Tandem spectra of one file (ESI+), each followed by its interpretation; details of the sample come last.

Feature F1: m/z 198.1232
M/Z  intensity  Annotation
56.0493  1  C3H6N+
70.0648  4  C4H8N+
79.0536  1  C6H7+
81.0691  1  C6H9+
82.0644  2  C5H8N+
84.0803  5  C5H10N+
87.0433  1  C4H7O2+
96.0801  1  C6H10N+
97.0634  1  C6H9O+
106.0645  3  C7H8N+
108.0435  2  C6H6NO+
110.0595  2  C6H8NO+
110.0708  1  C5H8N3+
112.0387  2  C5H6NO2+
114.0658  1  C4H8N3O+
123.0902  1  C7H11N2+
124.0383  2  C6H6NO2+
124.0747  2  C7H10NO+
126.0213  2
126.0543  15  C6H8NO2+
134.0593  7  C8H8NO+
136.0750  2  C8H10NO+
137.1064  3  C8H13N2+
138.0543  2  C7H8NO2+
152.0358  1
152.0693  14  C8H10NO2+
152.0808  7  C7H10N3O+
152.1166  1  C8H14N3+
154.0487  1
162.0539  3
170.0802  2
180.0629  4
180.0761  1
188.9225  1
192.9191  1
198.1228  100  C9H16N3O2+ (precursor)
ID: Best ion formula, uncertain: C9H16N3O2+. Observed at 64 s.

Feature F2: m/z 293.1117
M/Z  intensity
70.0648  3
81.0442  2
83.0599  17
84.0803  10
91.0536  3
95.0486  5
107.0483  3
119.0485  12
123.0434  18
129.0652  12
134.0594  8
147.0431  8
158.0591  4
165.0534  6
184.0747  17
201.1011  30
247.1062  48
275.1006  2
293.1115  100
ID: Ranked ion formulas (unconfirmed): C14H17N2O5+, score 0.64. The first would be C14H16N2O5 as [M+H]+. If C14H17N2O5+: peaks explained: 275.1006 C14H15N2O4+, 247.1062 C13H15N2O3+, 201.1011 C12H13N2O+, 184.0747 C12H10NO+, 165.0534 C9H9O3+, 158.0591 C10H8NO+, 147.0431 C9H7O2+, 134.0594 C8H8NO+, 129.0652 C5H9N2O2+, 123.0434 C7H7O2+, 119.0485 C8H7O+, 107.0483 C7H7O+, 95.0486 C6H7O+, 91.0536 C7H7+, 84.0803 C5H10N+, 83.0599 C4H7N2+, 81.0442 C4H5N2+, 70.0648 C4H8N+. Observed at 65 s.

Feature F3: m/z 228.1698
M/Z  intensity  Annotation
68.0492  9  C4H6N+
70.0649  7  C4H8N+
72.0804  24  C4H10N+
74.0232  12  C2H4NO2+
82.0646  7  C5H8N+
84.0439  36  C4H6NO+
84.0803  38  C5H10N+
85.0392  11  C3H5N2O+
96.0437  16  C5H6NO+
97.0278  11  C5H5O2+
99.0911  21  C5H11N2+
110.0232  6  C5H4NO2+
110.0592  11  C6H8NO+
111.0434  14  C6H7O2+
112.0750  14  C6H10NO+
114.0543  8  C5H8NO2+
124.0386  5  C6H6NO2+
126.0547  7  C6H8NO2+
127.0387  8
127.0859  38  C6H11N2O+
136.0383  6
138.0542  34
138.1272  10  C9H16N+
139.0382  100
154.0489  28
156.0645  10
168.0282  8
169.0959  8  C8H13N2O2+
182.0436  24
183.1483  18  C10H19N2O+
184.0594  12
186.0388  7
200.0541  15
210.0394  6
211.1429  77  C11H19N2O2+
228.1692  67  C11H22N3O2+ (precursor)
ID: Best ion formula, uncertain: C11H22N3O2+. The call may need more than this one scan. Observed at 66 s.

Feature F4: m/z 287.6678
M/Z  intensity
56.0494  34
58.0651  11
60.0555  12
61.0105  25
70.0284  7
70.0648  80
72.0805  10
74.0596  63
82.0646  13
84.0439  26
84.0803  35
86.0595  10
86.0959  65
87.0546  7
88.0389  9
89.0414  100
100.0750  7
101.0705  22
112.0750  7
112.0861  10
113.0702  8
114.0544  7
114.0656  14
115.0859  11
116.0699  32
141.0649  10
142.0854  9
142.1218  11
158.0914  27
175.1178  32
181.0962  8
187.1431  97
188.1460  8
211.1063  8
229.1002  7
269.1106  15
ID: Low-mass fragments fit 87.0546 C3H7N2O+, 86.0959 C5H12N+, 86.0595 C4H8NO+, 84.0803 C5H10N+, 84.0439 C4H6NO+, 82.0646 C5H8N+, 74.0596 C3H8NO+, 72.0805 C4H10N+, 70.0648 C4H8N+, 70.0284 C3H4NO+, 58.0651 C3H8N+, 56.0494 C3H6N+. Possible markers: 86.0959 (leucine or isoleucine immonium), 84.0803 (lysine or pipecolate immonium), 84.0439 (glutamate or glutamine fragment). Observed at 69 s.

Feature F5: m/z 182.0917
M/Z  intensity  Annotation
67.0539  8  C5H7+
71.0490  5  C4H7O+
72.9368  3
94.0646  56  C6H8N+
95.0599  72  C5H7N2+
96.0438  4  C5H6NO+
112.0863  30  C5H10N3+
113.9632  6
116.9660  3
122.0594  8  C7H8NO+
136.0754  7
136.0860  38  C7H10N3+
139.9818  4
154.0967  41  C7H12N3O+
158.9721  3
164.0693  6
164.1059  9
164.1177  8
182.0920  100  C8H12N3O2+ (precursor)
ID: Ion C8H12N3O2+, likely [M+H]+ of C8H11N3O2; structure open. Observed at 70 s.
Ranked candidates for C8H11N3O2 [M+H]+: CC(=O)C(=O)NCCc1cnc[nH]1 (in silico) (11%); none of these (89%)

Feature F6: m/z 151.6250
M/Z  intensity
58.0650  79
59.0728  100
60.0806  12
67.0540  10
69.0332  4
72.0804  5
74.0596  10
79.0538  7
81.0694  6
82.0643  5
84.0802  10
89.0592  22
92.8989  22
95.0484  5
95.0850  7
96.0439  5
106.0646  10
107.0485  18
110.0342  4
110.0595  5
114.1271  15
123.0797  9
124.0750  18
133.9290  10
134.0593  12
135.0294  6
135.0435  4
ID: No annotation. Observed at 78 s.

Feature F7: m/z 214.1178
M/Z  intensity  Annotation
55.0543  6  C4H7+
70.0648  12  C4H8N+
71.0490  6  C4H7O+
72.0803  15  C4H10N+
81.0695  6  C6H9+
85.0395  7  C3H5N2O+
85.0645  3  C5H9O+
87.0550  5  C3H7N2O+
90.9027  11
94.0643  4  C6H8N+
95.0486  6  C6H7O+
97.0754  5  C5H9N2+
99.0908  12  C5H11N2+
105.0442  4  C6H5N2+
110.0594  5  C6H8NO+
112.0752  5  C6H10NO+
122.0592  10  C7H8NO+
126.0545  4  C6H8NO2+
127.0858  23  C6H11N2O+
131.9290  11
140.0698  7  C7H10NO2+
140.9994  10
149.9397  13
152.0691  5  C8H10NO2+
155.0809  6  C7H11N2O2+
158.0262  6
168.0645  13  C8H10NO3+
168.1122  85  C8H14N3O+
182.0910  9  C8H12N3O2+
196.0939  5
197.0911  31  C9H13N2O3+
214.1190  100  C9H16N3O3+ (precursor)
ID: Best ion formula, uncertain: C9H16N3O3+. Observed at 85 s.

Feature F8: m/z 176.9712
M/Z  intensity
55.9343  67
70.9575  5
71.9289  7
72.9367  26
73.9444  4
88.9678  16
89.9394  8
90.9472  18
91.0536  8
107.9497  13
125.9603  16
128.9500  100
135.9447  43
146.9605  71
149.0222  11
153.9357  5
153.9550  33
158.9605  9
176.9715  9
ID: Likely inorganic or metal-containing ion. Observed at 105 s.

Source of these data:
Organism or sample type: Mus musculus
Instrument: Q Exactive
Sample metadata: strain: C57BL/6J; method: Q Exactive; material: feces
Title: Hyperglycemic Gut Antibiotic Resilience
